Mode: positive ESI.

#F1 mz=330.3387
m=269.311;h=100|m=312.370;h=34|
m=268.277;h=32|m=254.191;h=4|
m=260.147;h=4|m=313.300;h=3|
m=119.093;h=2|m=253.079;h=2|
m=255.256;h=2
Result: Ion formula C20H44NO2+; adduct and structure open. This scan alone may not settle the call. Much of the strong signal is not assigned to this ion. tR 7.8 min.

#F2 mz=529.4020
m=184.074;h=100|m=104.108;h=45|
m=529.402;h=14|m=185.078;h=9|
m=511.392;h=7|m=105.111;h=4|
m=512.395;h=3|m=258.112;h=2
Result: Formula candidates: C32H53N2O4+, score 0.88. Top candidate: [M+H]+ of C32H52N2O4. Assuming C32H53N2O4+: fragments: 511.392 C32H51N2O3+, 104.108 C5H14NO+. tR 8.0 min.

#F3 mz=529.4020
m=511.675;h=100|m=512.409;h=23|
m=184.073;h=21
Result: Ion formula probably C32H53N2O4+. This scan alone may not settle the call. Much of the strong signal is not assigned to this ion. tR 8.0 min.

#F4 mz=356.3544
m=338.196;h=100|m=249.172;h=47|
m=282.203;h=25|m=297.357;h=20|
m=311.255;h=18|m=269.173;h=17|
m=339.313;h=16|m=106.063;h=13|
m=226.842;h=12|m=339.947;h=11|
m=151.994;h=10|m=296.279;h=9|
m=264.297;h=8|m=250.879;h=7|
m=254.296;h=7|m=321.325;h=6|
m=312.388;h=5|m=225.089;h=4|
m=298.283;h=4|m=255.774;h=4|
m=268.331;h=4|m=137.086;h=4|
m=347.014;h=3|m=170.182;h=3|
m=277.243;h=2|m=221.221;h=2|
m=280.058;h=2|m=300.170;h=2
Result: Ion formula probably C22H46NO2+. Much of the strong signal is not assigned to this ion. tR 8.1 min.

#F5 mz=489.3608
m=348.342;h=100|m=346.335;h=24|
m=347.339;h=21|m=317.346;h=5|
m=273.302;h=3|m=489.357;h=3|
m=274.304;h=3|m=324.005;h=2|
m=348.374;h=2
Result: Ion formula C30H49O5+; adduct and structure open. This scan alone may not settle the call. tR 8.1 min.
Ranked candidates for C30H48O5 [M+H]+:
  bayogenin, CC1(C)CCC2(C(=O)O)CCC3(C)C(=CCC4C5(C)CC(O)C(O)C(C)(CO)C5CCC43C)C2C1 (11%)
  not listed (89%)

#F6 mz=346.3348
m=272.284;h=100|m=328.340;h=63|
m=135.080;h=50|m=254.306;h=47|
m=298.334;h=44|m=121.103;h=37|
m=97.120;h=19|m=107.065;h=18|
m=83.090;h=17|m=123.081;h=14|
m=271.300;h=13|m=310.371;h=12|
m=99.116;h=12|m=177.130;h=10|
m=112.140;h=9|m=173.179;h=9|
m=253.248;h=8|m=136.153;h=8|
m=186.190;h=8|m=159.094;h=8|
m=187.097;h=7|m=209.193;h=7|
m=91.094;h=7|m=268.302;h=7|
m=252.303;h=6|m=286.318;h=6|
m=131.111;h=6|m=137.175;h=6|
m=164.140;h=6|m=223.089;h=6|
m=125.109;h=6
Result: Low-mass fragments fit 123.081 C8H11O+. tR 8.2 min.

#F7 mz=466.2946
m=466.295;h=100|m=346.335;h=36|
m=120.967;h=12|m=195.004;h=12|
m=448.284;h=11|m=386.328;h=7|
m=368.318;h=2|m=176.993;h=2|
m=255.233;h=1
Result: Losses from the precursor: H2O to 448.284, HPO3 to 386.328. tR 8.2 min.

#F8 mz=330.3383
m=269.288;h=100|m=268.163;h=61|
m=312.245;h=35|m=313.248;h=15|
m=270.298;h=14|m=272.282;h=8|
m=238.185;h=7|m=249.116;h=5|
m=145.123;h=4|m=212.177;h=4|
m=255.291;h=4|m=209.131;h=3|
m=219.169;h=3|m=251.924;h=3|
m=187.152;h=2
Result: Ion formula probably C20H44NO2+. Much of the strong signal is not assigned to this ion. tR 8.2 min.

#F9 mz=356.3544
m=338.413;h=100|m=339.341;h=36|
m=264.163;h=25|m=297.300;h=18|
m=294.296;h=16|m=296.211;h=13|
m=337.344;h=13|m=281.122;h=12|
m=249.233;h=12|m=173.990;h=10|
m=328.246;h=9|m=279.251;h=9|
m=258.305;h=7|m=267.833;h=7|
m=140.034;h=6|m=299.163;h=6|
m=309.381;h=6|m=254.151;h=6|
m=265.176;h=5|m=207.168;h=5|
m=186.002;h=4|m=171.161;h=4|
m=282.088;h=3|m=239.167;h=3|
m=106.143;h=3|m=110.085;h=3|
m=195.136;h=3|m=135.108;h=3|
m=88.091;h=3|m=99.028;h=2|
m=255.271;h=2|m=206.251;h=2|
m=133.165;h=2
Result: Ion formula probably C22H46NO2+. Much of the strong signal is not assigned to this ion. tR 8.3 min.

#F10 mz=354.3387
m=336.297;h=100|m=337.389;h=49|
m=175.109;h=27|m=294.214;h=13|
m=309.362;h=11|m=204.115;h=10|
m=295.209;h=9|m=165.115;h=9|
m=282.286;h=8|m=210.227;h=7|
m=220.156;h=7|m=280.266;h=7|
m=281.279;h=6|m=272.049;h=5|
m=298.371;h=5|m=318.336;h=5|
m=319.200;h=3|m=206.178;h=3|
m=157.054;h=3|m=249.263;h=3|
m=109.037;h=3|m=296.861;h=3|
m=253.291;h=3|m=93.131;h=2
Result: Ion formula C22H44NO2+; adduct and structure open. This scan alone may not settle the call. Much of the strong signal is not assigned to this ion. tR 8.3 min.

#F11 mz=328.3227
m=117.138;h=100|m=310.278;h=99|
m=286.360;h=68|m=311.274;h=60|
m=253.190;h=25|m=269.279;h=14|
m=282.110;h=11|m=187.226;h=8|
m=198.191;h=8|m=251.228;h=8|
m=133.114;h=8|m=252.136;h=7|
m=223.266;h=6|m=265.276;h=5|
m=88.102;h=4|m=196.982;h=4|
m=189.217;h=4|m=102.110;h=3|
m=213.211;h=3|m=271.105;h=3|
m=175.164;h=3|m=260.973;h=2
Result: Ion formula probably C20H42NO2+. Much of the strong signal is not assigned to this ion. tR 8.3 min.

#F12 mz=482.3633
m=104.108;h=100 C5H14NO+|m=482.363;h=49 C24H53NO6P+ precursor|
m=184.074;h=16 C5H15NO4P+|m=125.001;h=3
Result: Likely the lipid LPC O-16:0 (C24H52NO6P, [M+H]+). tR 8.4 min.

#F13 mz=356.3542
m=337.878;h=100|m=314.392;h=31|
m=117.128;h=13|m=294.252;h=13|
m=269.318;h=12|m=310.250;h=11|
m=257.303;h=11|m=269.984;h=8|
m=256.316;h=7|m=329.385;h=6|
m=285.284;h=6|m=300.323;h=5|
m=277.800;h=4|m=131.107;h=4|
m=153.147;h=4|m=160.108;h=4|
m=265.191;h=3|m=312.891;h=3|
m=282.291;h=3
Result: Ion formula C22H46NO2+; adduct and structure open. tR 8.4 min.

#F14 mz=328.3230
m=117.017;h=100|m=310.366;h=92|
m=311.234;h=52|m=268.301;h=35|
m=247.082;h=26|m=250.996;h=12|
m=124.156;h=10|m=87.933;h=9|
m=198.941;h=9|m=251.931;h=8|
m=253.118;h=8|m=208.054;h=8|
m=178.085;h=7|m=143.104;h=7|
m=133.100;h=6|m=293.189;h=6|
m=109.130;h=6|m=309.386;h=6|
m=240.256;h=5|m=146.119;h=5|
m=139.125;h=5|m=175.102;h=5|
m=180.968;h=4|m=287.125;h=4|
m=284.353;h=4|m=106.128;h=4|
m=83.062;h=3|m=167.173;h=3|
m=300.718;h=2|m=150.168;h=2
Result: Ion formula probably C20H42NO2+. Much of the strong signal is not assigned to this ion. tR 8.5 min.

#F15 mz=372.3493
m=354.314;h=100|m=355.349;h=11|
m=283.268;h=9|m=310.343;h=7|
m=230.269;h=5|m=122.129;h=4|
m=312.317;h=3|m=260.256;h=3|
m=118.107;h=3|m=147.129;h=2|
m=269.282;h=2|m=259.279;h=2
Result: Ion formula probably C22H46NO3+. tR 8.5 min.

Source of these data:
Source: Homo sapiens
Instrument: LTQ Orbitrap Velos
Study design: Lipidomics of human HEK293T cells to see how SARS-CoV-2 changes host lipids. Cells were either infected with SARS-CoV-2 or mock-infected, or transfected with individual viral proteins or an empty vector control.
Treatment: viral protein NSP9 plasmid
Time: 48 h
Strain: HEK293T
Material: cells
Study: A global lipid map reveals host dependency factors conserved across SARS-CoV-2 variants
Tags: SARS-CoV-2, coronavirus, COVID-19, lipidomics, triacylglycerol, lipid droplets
